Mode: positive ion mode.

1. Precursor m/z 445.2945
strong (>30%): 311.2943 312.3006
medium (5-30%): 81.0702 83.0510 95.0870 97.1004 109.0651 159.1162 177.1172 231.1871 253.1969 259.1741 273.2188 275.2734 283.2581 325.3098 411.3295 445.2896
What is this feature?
Best ion formula, uncertain: C27H41O5+. It comes off at 7.4 min.

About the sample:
Source: Homo sapiens
MS platform: maXis
Preparation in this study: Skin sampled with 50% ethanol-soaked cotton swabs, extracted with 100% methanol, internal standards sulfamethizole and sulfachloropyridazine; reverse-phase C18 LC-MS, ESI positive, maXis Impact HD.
Time: clinic visit
Method: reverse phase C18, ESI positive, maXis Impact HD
Extract: methanol 100%
Side: Left
Clinical group: transplant recipients, chronic illness
Treatment: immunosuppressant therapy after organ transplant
Material: hand skin swab
Study: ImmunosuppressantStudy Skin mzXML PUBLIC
